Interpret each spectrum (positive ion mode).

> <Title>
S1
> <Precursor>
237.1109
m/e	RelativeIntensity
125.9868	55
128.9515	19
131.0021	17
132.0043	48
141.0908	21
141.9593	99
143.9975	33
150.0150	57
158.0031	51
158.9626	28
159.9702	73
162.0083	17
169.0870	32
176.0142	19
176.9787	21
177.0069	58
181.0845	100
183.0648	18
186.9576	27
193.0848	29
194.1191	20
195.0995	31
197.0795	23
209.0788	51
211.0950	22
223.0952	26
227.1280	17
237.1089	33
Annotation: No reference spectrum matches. No formula scored well. Retention 1.4 min.

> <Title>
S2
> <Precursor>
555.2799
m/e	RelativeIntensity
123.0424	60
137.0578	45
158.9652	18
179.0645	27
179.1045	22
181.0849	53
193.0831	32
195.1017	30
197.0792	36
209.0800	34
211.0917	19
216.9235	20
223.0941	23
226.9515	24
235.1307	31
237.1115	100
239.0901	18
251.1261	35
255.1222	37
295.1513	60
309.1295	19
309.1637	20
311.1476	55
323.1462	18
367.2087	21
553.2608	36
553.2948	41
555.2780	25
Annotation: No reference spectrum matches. Candidate ion formulas, none certain: C26H44NaO11+, score 0.12. Retention 10.5 min.

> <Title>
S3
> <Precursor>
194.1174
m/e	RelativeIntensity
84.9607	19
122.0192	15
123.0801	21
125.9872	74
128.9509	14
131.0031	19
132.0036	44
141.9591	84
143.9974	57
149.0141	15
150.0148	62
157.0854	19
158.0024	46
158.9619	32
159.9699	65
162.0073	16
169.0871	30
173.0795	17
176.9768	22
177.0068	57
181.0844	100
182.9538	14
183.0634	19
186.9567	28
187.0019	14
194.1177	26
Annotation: Best ion formula, uncertain: C11H16NO2+. Much of the strong signal is not assigned to this ion. Retention 2.4 min.

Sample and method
MS platform: maXis
Study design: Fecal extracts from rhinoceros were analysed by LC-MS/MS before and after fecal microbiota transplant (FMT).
Method: maXis C18 UHPLC positive
Run type: blank
Study: SD Zoo - Rhino FMT - Maxis
Repository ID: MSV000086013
